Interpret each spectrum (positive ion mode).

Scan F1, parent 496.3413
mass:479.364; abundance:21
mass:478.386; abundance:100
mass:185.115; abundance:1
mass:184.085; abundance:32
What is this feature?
Best ion formula, uncertain: C24H51NO7P+. This scan alone may not settle the call. Much of the strong signal is not assigned to this ion. Observed at 42.3 min. CE 35.

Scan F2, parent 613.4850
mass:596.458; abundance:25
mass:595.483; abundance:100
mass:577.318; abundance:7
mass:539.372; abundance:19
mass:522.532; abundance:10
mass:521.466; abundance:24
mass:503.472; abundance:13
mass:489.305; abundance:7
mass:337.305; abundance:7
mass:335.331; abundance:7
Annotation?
Best ion formula, uncertain: C39H65O5+. This scan alone may not settle the call. Observed at 45.0 min. CE 35.

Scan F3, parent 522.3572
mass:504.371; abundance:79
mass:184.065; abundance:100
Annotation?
The ion is C26H53NO7P+. Likely class: Glycerophospholipids. This scan alone may not settle the call. Observed at 42.7 min. CE 35.

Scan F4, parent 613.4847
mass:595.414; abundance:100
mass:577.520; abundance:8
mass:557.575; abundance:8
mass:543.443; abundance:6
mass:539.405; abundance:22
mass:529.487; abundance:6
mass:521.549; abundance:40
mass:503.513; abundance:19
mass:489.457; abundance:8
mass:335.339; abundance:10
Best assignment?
Best ion formula, uncertain: C39H65O5+. This scan alone may not settle the call. Much of the strong signal is not assigned to this ion. Observed at 44.9 min. CE 35.

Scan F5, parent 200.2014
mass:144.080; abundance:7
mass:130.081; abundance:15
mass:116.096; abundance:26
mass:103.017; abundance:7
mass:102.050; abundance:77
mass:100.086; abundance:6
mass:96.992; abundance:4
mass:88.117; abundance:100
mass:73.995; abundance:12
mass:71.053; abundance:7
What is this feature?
Best ion formula, uncertain: C12H26NO+. Much of the strong signal is not assigned to this ion. Observed at 44.2 min. CE 35.

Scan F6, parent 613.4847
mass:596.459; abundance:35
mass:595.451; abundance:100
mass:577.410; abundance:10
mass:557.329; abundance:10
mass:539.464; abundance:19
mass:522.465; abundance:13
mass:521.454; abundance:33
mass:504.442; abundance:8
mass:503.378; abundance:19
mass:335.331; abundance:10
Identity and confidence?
Best ion formula, uncertain: C39H65O5+. This scan alone may not settle the call. Observed at 45.1 min. CE 35.

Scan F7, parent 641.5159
mass:623.503; abundance:100; ion:C41H67O4+
mass:605.452; abundance:6
mass:567.552; abundance:12
mass:557.460; abundance:9; ion:C36H61O4+
mass:549.468; abundance:42; ion:C38H61O2+
mass:531.442; abundance:11; ion:C34H59O4+
mass:529.513; abundance:6
mass:339.367; abundance:6
mass:337.253; abundance:11; ion:C24H33O+
mass:287.254; abundance:13
What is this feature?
Best ion formula, uncertain: C41H69O5+. Observed at 42.7 min. CE 35.

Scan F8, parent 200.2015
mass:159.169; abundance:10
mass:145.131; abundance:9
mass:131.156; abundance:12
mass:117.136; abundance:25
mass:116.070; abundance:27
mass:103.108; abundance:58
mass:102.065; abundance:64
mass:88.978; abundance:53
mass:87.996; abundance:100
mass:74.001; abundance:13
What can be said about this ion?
Best ion formula, uncertain: C12H26NO+. Much of the strong signal is not assigned to this ion. Observed at 44.4 min. CE 35.

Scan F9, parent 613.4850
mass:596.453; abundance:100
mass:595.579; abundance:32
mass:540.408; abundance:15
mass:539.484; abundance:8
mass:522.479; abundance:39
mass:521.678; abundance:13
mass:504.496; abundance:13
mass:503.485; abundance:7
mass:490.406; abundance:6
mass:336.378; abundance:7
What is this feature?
Best ion formula, uncertain: C39H65O5+. This scan alone may not settle the call. Observed at 45.0 min. CE 35.

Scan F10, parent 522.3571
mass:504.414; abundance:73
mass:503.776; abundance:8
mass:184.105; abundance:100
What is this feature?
The ion is C26H53NO7P+. This scan alone may not settle the call. Much of the strong signal is not assigned to this ion. Observed at 42.9 min. CE 35.

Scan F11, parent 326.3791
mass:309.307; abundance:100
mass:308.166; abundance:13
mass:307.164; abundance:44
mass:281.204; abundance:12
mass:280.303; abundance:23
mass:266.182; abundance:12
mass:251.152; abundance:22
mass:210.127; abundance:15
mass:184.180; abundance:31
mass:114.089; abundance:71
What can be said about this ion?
Best ion formula, uncertain: C22H48N+. This scan alone may not settle the call. Much of the strong signal is not assigned to this ion. Observed at 42.0 min. CE 35.

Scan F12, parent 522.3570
mass:505.392; abundance:15
mass:504.341; abundance:67; ion:C26H51NO6P+
mass:502.661; abundance:1
mass:281.091; abundance:1
mass:185.139; abundance:4
mass:184.076; abundance:100; ion:C12H10NO+
What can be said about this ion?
Best ion formula, uncertain: C26H53NO7P+. Observed at 42.9 min. CE 35.

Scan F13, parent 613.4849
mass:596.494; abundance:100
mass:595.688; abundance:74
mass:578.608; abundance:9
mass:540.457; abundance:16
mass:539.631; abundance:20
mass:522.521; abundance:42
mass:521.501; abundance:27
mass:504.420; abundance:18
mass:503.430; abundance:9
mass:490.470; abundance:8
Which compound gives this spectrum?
Best ion formula, uncertain: C39H65O5+. This scan alone may not settle the call. Much of the strong signal is not assigned to this ion. Observed at 45.1 min. CE 35.

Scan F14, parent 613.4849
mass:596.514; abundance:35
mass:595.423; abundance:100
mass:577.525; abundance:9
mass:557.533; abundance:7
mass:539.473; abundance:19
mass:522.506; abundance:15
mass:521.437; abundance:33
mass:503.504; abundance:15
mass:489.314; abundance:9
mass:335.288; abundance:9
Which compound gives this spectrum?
Best ion formula, uncertain: C39H65O5+. This scan alone may not settle the call. Much of the strong signal is not assigned to this ion. Observed at 45.0 min. CE 35.

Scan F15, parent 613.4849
mass:596.479; abundance:44
mass:595.476; abundance:100; ion:C39H63O4+
mass:594.852; abundance:15
mass:540.420; abundance:9
mass:539.389; abundance:24
mass:522.548; abundance:15
mass:521.475; abundance:40; ion:C37H61O+
mass:503.348; abundance:17
mass:489.295; abundance:10
mass:337.370; abundance:10
What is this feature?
Best ion formula, uncertain: C39H65O5+. This scan alone may not settle the call. Observed at 44.9 min. CE 35.

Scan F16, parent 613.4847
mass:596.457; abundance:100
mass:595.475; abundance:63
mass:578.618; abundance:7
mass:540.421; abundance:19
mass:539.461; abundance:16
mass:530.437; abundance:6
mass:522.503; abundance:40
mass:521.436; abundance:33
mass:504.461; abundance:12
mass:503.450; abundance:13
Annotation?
Best ion formula, uncertain: C39H65O5+. This scan alone may not settle the call. Observed at 45.0 min. CE 35.

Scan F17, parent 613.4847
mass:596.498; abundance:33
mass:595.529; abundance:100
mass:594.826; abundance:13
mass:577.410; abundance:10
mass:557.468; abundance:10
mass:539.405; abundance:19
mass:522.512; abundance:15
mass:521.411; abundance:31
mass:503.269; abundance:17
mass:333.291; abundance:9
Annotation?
Best ion formula, uncertain: C39H65O5+. This scan alone may not settle the call. Much of the strong signal is not assigned to this ion. Observed at 45.0 min. CE 35.

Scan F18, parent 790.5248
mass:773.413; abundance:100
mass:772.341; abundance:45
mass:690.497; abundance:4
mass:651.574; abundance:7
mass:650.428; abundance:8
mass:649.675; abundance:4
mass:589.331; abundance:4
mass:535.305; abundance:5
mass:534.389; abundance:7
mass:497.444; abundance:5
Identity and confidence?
Best ion formula, uncertain: C45H75NO8P+. What was isolated is the M+2 isotope of that ion. Observed at 44.3 min. CE 35.

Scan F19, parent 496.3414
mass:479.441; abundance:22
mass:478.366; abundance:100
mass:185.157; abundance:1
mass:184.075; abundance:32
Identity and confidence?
Best ion formula, uncertain: C24H51NO7P+. This scan alone may not settle the call. Much of the strong signal is not assigned to this ion. Observed at 42.4 min. CE 35.

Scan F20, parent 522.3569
mass:505.409; abundance:16
mass:504.389; abundance:63
mass:503.084; abundance:2
mass:185.153; abundance:4; ion:C11H21O2+
mass:184.096; abundance:100; ion:C9H14NO3+
Which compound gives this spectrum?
The ion is C26H53NO7P+. Likely class: Glycerophospholipids. This scan alone may not settle the call. Observed at 42.9 min. CE 35.

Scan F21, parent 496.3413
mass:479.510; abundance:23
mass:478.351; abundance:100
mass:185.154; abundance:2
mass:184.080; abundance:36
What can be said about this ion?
Best ion formula, uncertain: C24H51NO7P+. This scan alone may not settle the call. Much of the strong signal is not assigned to this ion. Observed at 42.2 min. CE 35.

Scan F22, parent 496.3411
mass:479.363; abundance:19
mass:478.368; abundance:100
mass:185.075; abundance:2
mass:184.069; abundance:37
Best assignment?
Best ion formula, uncertain: C24H51NO7P+. This scan alone may not settle the call. Much of the strong signal is not assigned to this ion. Observed at 42.4 min. CE 35.

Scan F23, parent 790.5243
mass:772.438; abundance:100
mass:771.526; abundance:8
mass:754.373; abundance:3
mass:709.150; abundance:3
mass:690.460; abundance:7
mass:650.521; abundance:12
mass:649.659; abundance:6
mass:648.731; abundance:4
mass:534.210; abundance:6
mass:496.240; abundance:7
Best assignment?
Best ion formula, uncertain: C45H75NO8P+. What was isolated is the M+2 isotope of that ion. Observed at 44.2 min. CE 35.

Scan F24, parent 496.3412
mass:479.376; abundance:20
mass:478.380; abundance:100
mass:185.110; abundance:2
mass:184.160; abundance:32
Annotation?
Best ion formula, uncertain: C24H51NO7P+. This scan alone may not settle the call. Much of the strong signal is not assigned to this ion. Observed at 42.4 min. CE 35.

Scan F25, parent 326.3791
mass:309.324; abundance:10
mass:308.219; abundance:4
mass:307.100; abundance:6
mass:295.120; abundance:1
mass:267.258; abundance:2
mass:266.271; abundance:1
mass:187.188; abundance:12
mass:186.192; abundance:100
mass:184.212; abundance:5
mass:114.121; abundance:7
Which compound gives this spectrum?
Best ion formula, uncertain: C22H48N+. This scan alone may not settle the call. Much of the strong signal is not assigned to this ion. Observed at 42.0 min. CE 35.

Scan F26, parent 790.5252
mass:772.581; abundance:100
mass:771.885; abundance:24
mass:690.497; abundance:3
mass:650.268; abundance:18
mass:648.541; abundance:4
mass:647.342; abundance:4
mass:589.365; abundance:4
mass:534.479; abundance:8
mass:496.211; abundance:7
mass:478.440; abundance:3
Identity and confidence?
Best ion formula, uncertain: C45H75NO8P+. What was isolated is the M+2 isotope of that ion. Observed at 44.2 min. CE 35.

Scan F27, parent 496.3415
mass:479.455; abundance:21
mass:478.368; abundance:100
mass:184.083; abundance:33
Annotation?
Best ion formula, uncertain: C24H51NO7P+. This scan alone may not settle the call. Much of the strong signal is not assigned to this ion. Observed at 42.2 min. CE 35.

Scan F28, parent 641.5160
mass:623.502; abundance:100; ion:C41H67O4+
mass:605.680; abundance:5
mass:567.477; abundance:12; ion:C38H63O3+
mass:557.468; abundance:9; ion:C40H61O+
mass:549.426; abundance:42
mass:543.522; abundance:5
mass:531.492; abundance:10; ion:C39H63+
mass:339.354; abundance:6
mass:337.276; abundance:15; ion:C21H37O3+
mass:285.282; abundance:6
Identity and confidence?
Best ion formula, uncertain: C41H69O5+. Observed at 42.8 min. CE 35.

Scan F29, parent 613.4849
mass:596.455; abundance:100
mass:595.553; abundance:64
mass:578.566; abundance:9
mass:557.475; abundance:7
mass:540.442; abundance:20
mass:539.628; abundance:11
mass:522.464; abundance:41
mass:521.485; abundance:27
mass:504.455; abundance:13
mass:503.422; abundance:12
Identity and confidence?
Best ion formula, uncertain: C39H65O5+. This scan alone may not settle the call. Observed at 44.9 min. CE 35.

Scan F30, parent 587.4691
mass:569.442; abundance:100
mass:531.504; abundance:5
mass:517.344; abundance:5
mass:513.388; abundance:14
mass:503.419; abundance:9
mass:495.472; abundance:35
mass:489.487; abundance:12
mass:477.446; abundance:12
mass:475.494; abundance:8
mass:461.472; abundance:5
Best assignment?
Best ion formula, uncertain: C37H63O5+. This scan alone may not settle the call. Much of the strong signal is not assigned to this ion. Observed at 41.1 min. CE 35.

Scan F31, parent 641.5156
mass:624.509; abundance:100
mass:623.444; abundance:32
mass:568.487; abundance:10
mass:567.398; abundance:6
mass:558.517; abundance:5
mass:550.453; abundance:36
mass:549.549; abundance:24
mass:532.535; abundance:7
mass:338.340; abundance:6
mass:287.239; abundance:7; ion:C20H31O+
Identity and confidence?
Best ion formula, uncertain: C41H69O5+. Observed at 43.4 min. CE 35.

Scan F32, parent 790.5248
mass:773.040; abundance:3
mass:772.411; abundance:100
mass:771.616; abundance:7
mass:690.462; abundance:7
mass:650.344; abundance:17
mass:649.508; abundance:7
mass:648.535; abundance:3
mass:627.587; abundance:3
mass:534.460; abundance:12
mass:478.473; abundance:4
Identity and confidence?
Best ion formula, uncertain: C45H75NO8P+. What was isolated is the M+2 isotope of that ion. Observed at 44.3 min. CE 35.

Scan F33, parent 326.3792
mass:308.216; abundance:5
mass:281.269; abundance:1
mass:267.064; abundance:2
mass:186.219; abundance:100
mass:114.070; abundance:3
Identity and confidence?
Best ion formula, uncertain: C22H48N+. Much of the strong signal is not assigned to this ion. Observed at 42.1 min. CE 35.

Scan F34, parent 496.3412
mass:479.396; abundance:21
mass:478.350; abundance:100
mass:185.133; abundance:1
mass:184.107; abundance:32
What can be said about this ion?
Best ion formula, uncertain: C24H51NO7P+. This scan alone may not settle the call. Much of the strong signal is not assigned to this ion. Observed at 42.3 min. CE 35.

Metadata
Listed for the study as a whole: Physcomitrium patens, blank sample
Mass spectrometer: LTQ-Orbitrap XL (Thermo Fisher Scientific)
This injection: organism: Physcomitrium patens; treatment: 18O treatment; tissue: gametophore
Study: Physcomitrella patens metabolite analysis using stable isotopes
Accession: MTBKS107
